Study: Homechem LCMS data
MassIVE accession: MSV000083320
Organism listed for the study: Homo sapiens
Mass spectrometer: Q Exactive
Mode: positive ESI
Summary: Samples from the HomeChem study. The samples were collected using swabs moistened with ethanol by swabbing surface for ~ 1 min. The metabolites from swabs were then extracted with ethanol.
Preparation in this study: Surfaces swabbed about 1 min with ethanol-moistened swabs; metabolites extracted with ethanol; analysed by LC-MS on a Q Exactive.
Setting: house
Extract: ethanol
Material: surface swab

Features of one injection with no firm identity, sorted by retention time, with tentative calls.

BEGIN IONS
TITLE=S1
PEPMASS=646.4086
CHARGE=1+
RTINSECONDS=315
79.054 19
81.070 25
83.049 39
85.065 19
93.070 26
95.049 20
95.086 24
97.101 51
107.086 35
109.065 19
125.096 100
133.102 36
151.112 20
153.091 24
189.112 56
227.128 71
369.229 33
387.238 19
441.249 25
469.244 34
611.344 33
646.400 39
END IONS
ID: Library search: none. Candidate ion formulas, none certain: C33H61NO9P+, score 0.36. By mass alone: 151.112 C10H15O+, 109.065 C7H9O+, 107.086 C8H11+, 97.101 C7H13+, 95.086 C7H11+, 95.049 C6H7O+, 93.070 C7H9+, 85.065 C5H9O+, 83.049 C5H7O+, 81.070 C6H9+, 79.054 C6H7+.

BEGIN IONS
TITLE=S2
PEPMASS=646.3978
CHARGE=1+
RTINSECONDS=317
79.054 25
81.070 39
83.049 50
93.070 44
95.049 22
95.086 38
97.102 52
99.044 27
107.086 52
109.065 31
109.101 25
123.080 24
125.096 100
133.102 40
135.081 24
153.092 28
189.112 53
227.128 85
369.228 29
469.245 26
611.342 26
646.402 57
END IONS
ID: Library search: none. Candidate ion formulas, none certain: C36H56NO9+, score 0.19. By mass alone: 153.092 C9H13O2+, 109.101 C8H13+, 109.065 C7H9O+, 107.086 C8H11+, 99.044 C5H7O2+, 97.102 C7H13+, 95.086 C7H11+, 95.049 C6H7O+, 93.070 C7H9+, 83.049 C5H7O+, 81.070 C6H9+, 79.054 C6H7+.

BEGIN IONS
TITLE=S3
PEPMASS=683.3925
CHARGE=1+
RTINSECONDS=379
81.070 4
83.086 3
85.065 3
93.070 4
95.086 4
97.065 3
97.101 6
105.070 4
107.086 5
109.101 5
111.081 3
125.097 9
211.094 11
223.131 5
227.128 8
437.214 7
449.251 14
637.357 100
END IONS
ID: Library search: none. No confident formula. By mass alone: 97.101 C7H13+.

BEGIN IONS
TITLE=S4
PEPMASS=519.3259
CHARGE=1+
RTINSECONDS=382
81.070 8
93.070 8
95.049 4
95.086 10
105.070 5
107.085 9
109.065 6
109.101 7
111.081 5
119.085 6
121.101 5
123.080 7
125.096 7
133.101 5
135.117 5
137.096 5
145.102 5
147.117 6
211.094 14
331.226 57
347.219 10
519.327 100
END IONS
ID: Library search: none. No confident formula. By mass alone: 147.117 C11H15+, 137.096 C9H13O+, 135.117 C10H15+, 119.085 C9H11+, 111.081 C7H11O+, 109.101 C8H13+, 109.065 C7H9O+, 107.085 C8H11+, 105.070 C8H9+, 95.086 C7H11+, 95.049 C6H7O+, 93.070 C7H9+, 81.070 C6H9+.

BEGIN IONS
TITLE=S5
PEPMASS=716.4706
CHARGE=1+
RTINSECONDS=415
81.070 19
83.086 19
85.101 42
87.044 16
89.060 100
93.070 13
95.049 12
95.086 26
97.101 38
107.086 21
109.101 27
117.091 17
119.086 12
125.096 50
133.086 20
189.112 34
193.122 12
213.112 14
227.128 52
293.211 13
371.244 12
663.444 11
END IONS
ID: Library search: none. Candidate ion formulas, none certain: C34H71NO12P+, score 0.12. By mass alone: 119.086 C9H11+, 117.091 C6H13O2+, 109.101 C8H13+, 107.086 C8H11+, 97.101 C7H13+, 95.086 C7H11+, 95.049 C6H7O+, 93.070 C7H9+, 89.060 C4H9O2+, 87.044 C4H7O2+, 85.101 C6H13+, 83.086 C6H11+, 81.070 C6H9+.

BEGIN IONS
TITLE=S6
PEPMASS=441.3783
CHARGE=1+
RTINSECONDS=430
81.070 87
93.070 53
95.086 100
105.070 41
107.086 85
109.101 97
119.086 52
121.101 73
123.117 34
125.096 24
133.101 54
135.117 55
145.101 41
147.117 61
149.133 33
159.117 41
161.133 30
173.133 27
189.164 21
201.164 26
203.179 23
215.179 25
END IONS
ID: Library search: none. Candidate ion formulas, none certain: C27H53O2S+, score 0.17. By mass alone: 173.133 C13H17+, 161.133 C12H17+, 159.117 C12H15+, 149.133 C11H17+, 147.117 C11H15+, 135.117 C10H15+, 123.117 C9H15+, 119.086 C9H11+, 109.101 C8H13+, 107.086 C8H11+, 105.070 C8H9+, 95.086 C7H11+, 93.070 C7H9+, 81.070 C6H9+.

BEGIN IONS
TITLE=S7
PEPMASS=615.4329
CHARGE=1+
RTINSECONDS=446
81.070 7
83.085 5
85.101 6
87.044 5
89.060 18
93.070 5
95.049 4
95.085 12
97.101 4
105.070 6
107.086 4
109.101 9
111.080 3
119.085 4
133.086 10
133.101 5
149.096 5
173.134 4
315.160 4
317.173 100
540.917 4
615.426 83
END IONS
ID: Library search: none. No confident formula. By mass alone: 109.101 C8H13+, 105.070 C8H9+, 95.085 C7H11+, 93.070 C7H9+, 89.060 C4H9O2+, 85.101 C6H13+, 81.070 C6H9+.

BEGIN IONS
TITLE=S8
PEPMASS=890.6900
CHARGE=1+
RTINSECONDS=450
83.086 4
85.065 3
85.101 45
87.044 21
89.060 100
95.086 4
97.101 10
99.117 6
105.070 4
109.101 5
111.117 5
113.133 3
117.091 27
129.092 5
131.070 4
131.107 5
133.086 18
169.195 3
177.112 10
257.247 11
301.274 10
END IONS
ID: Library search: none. No confident formula. By mass alone: 131.107 C7H15O2+, 117.091 C6H13O2+, 111.117 C8H15+, 99.117 C7H15+, 97.101 C7H13+, 89.060 C4H9O2+, 87.044 C4H7O2+, 85.101 C6H13+.

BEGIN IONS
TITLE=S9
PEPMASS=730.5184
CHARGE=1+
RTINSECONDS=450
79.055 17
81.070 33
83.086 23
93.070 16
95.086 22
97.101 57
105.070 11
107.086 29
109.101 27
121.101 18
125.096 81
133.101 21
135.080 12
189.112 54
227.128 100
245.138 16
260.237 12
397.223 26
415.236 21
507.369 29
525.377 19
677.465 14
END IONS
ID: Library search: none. No confident formula. By mass alone: 109.101 C8H13+, 107.086 C8H11+, 105.070 C8H9+, 97.101 C7H13+, 95.086 C7H11+, 93.070 C7H9+, 83.086 C6H11+, 81.070 C6H9+, 79.055 C6H7+.

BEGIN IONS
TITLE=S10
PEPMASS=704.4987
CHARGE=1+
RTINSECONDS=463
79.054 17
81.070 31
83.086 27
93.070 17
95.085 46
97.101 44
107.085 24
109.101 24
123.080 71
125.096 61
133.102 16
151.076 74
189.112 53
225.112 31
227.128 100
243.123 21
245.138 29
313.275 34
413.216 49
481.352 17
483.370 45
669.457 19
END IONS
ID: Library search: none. No confident formula. By mass alone: 109.101 C8H13+, 107.085 C8H11+, 97.101 C7H13+, 95.085 C7H11+, 93.070 C7H9+, 83.086 C6H11+, 81.070 C6H9+, 79.054 C6H7+.
